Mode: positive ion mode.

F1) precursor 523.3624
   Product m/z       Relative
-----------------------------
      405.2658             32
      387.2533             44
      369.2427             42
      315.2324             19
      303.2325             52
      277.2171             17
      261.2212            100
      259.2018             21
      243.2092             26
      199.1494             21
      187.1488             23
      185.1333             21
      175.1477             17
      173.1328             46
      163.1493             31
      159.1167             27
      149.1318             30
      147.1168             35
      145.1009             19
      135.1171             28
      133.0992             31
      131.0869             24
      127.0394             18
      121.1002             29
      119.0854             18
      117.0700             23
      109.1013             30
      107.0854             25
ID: Ion formula probably C30H51O7+. Elutes at 7.3 min.

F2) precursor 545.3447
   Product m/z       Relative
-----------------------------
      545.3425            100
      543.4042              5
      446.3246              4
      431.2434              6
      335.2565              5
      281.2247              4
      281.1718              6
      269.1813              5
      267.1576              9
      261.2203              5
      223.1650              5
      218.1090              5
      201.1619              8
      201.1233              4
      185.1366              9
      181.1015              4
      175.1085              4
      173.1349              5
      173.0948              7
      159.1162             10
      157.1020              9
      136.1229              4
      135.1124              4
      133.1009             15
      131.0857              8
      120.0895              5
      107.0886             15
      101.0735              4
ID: Ion formula probably C30H50NaO7+. Another ion of the same compound would help confirm this. Elutes at 7.4 min.

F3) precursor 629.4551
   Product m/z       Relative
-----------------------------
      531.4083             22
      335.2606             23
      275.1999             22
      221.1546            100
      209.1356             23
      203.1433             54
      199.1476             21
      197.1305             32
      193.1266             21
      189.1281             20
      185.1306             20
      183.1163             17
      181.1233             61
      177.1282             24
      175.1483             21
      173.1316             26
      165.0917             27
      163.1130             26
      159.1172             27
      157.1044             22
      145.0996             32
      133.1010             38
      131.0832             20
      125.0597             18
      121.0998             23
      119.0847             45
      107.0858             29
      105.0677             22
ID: Ion formula probably C42H61O4+. Class: Prenol lipids. Elutes at 7.5 min.

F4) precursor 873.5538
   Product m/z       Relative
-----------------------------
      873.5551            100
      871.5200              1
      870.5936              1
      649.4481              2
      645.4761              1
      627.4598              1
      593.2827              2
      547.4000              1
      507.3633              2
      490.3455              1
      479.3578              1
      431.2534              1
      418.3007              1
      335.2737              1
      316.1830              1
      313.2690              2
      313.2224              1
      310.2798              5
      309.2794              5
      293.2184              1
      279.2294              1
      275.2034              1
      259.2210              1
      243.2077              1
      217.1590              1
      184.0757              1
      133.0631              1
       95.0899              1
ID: No confident match or formula. Elutes at 7.6 min.

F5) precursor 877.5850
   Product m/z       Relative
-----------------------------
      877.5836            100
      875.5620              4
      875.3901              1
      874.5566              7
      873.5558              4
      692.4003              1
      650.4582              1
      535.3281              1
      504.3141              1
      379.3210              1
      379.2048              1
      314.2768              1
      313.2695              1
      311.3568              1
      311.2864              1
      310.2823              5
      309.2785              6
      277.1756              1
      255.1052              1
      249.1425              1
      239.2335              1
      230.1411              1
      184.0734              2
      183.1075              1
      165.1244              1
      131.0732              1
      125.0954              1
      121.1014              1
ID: Low-mass fragments fit 121.1014 C9H13+. Elutes at 7.7 min.

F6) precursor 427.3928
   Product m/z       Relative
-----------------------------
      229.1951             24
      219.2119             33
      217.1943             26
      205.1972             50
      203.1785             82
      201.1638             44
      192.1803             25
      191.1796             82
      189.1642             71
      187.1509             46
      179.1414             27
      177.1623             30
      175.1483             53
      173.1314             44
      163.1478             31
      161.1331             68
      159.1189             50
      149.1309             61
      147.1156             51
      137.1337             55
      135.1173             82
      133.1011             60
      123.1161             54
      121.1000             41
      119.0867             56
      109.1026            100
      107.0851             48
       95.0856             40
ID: The ion is C30H51O+. This scan alone may not settle the call. Elutes at 7.7 min.

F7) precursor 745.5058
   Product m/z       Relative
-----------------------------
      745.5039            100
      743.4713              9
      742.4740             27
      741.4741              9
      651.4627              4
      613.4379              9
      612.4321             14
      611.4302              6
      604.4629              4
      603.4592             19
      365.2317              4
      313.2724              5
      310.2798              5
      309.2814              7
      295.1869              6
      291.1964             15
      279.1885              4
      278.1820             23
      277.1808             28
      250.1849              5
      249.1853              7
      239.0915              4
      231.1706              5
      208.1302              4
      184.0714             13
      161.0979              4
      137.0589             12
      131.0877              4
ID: No confident match or formula. Elutes at 7.7 min.

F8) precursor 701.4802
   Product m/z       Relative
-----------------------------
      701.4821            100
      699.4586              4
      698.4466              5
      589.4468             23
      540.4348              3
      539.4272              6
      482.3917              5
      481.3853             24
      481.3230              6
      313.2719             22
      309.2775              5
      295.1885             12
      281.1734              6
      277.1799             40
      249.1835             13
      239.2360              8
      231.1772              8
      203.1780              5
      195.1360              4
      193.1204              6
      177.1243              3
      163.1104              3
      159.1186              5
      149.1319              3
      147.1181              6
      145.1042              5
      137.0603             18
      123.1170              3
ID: Losses from the precursor: C6H10O5 to 539.4272. Low-mass fragments fit 149.1319 C11H17+, 137.0603 C8H9O2+, 123.1170 C9H15+. Elutes at 7.7 min.

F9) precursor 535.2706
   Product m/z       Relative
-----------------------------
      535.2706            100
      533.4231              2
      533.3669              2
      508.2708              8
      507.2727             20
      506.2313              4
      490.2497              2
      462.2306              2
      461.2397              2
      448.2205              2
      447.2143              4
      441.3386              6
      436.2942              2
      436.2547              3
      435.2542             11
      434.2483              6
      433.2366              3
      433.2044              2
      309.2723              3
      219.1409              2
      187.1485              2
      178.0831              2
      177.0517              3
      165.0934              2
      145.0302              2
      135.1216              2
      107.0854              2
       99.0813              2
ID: Losses from the precursor: CH3NO to 490.2497. Low-mass fragments fit 107.0854 C8H11+, 99.0813 C6H11O+. Elutes at 7.7 min.

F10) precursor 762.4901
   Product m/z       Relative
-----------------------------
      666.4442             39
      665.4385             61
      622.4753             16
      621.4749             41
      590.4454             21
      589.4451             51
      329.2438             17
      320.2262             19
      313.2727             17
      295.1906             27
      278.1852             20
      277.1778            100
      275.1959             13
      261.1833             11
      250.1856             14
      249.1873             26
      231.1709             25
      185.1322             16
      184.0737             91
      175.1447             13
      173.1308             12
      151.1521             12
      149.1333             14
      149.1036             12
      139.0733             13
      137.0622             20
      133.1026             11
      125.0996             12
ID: Losses from the precursor: C2H8NO4P to 621.4749. Low-mass fragments fit 149.1333 C11H17+. Elutes at 7.7 min.

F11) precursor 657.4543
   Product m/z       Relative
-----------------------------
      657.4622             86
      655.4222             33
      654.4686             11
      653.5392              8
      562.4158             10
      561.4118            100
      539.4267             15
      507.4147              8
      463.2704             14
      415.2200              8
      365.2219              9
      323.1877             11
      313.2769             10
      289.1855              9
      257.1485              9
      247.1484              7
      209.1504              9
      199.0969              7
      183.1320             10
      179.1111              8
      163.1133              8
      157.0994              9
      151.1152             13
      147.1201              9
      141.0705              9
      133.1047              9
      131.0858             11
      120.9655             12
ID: Low-mass fragments fit 141.0705 C11H9+, 131.0858 C10H11+. Elutes at 7.8 min.

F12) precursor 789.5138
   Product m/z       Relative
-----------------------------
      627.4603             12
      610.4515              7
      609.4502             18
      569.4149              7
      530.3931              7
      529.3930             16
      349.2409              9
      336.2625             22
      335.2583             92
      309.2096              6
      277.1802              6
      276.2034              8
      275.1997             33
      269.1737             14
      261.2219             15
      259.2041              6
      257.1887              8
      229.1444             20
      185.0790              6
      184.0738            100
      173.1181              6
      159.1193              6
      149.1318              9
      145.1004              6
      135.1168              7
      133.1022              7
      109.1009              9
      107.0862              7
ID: Losses from the precursor: C6H10O5 to 627.4603, C6H12O6 to 609.4502. Low-mass fragments fit 173.1181 C9H17O3+, 135.1168 C10H15+, 109.1009 C8H13+, 107.0862 C8H11+. Elutes at 7.8 min.

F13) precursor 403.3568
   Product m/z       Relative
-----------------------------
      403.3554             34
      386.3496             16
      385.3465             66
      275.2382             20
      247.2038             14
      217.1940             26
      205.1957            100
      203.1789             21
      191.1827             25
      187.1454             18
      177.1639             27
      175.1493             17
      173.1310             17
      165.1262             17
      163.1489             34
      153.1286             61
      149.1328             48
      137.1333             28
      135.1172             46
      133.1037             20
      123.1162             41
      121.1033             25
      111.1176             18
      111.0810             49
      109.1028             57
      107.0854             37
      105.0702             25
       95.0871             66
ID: C27H47O2+; most likely C27H46O2 as [M+H]+. No structure assigned. Elutes at 7.9 min.

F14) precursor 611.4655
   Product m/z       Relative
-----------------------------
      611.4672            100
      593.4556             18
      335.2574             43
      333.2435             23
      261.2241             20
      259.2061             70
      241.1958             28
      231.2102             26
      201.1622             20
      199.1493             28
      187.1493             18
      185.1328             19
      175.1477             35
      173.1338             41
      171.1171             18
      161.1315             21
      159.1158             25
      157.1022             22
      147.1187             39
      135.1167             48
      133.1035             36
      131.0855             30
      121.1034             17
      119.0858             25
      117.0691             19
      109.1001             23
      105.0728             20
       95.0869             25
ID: C39H63O5+; most likely C39H62O5 as [M+H]+. No structure assigned. Elutes at 7.9 min.

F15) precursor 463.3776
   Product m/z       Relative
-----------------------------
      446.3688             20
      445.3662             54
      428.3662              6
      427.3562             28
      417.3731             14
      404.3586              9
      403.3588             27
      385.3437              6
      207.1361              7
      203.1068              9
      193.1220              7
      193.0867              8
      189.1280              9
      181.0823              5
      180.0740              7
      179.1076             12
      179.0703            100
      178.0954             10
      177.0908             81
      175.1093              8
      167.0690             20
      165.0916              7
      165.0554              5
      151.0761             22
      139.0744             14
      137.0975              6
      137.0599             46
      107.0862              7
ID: C29H51O4+; most likely C29H50O4 as [M+H]+. No structure assigned. Elutes at 8.0 min.
Chance of each structure for C29H50O4 [M+H]+: Alpha-Tocospiro A, CC(=O)C1(O)C(C)=C(C)C(=O)C12CCC(C)(CCCC(C)CCCC(C)CCCC(C)C)O2 (0.06) | CC(=O)C12OC(C)(CCCC(C)CCCC(C)CCCC(C)C)CCC1(O)C(=O)C(C)=C2C (0.04) | CC1=C2CCC(C)(CCCC(C)CCCC(C)CCCC(C)C)OC23OC3(C)C(C)(O)C1=O (0.04) | CC1=C(C)C(=O)C2(CCC(C)(O)CCCC(C)CCCC(C)CCCC(C)C)OC2(C)C1=O (0.03) | something else (0.83)

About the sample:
Species: Acer (maple)
MS platform: maXis
Run details: extract: dichloromethane-methanol (2:1); material: maple leaves; method: C18 reversed phase LC, maXis Q-TOF, ESI positive
Data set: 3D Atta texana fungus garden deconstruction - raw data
Keywords: Atta texana, Fungus-growing Atta texana
